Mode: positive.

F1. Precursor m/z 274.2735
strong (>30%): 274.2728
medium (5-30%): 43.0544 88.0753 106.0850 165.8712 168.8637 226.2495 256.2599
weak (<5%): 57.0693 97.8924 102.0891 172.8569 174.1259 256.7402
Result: Fragments: 88.0753 C4H10NO+, 57.0693 C4H9+, 43.0544 C3H7+. Tentatively Lauryldiethanolamine, CCCCCCCCCCCCN(CCO)CCO or a related isomer (C16H35NO2, [M+H]+).

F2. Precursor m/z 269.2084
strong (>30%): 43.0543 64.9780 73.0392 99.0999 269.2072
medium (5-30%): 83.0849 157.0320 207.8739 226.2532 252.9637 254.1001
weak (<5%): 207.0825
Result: Fragments with one fitting formula: 43.0543 C3H7+. No formula scored well. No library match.

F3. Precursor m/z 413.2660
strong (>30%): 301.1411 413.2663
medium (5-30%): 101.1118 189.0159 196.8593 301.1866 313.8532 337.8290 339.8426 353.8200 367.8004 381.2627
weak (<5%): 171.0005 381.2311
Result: Fragments: 301.1411 C16H22NaO4+, 189.0159 C8H6NaO4+. Tentatively Dioctyl Phthalate, CCCCCCCCOC(=O)c1ccccc1C(=O)OCCCCCCCC or a related isomer (C24H38O4, [M+Na]+).

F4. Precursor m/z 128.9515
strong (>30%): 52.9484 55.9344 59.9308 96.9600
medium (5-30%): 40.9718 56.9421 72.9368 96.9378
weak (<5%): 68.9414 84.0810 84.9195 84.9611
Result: Likely inorganic or metal-containing ion. Estimated probability 0.80.

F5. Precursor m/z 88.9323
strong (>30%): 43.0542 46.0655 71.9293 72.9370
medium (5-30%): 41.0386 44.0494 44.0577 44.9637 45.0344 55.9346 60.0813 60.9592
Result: Likely iron adduct ion: FeHO2+. Estimated probability 0.97.

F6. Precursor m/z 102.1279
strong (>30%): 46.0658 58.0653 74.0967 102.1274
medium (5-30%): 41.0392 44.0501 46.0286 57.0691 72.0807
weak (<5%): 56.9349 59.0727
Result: Losses from the precursor: C2H4 to 74.0967, C4H8 to 46.0658. Assigned ions: 74.0967 C4H12N+, 72.0807 C4H10N+, 58.0653 C3H8N+, 46.0658 C2H8N+, 44.0501 C2H6N+, 41.0392 C3H5+. [M+H]+ of C6H15N, probably Triethylamine, CCN(CC)CC. Estimated probability 0.80.
Chance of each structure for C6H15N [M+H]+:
  0.80 Triethylamine, CCN(CC)CC
  0.20 other

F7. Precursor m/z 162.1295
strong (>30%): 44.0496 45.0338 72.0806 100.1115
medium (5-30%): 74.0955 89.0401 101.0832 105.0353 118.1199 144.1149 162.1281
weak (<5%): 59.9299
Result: Fragments with one fitting formula: 100.1115 C6H14N+, 74.0955 C4H12N+, 72.0806 C4H10N+, 44.0496 C2H6N+. No formula scored well. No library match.

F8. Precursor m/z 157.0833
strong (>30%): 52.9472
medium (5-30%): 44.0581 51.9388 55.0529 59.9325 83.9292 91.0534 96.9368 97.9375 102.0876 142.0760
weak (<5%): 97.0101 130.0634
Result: Likely inorganic or metal-containing ion. A better scan would help confirm this. Estimated probability 0.78.

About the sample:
Organism or sample type: Homo sapiens
Instrument: 6545 Q-TOF LC/MS
Study design: The study tests how chromatographic conditions affect compound identification in untargeted metabolomics of human samples. HILIC and reversed-phase LC were compared while varying injection volume, sample dilution, gradient length and iterative acquisition.
Dataset: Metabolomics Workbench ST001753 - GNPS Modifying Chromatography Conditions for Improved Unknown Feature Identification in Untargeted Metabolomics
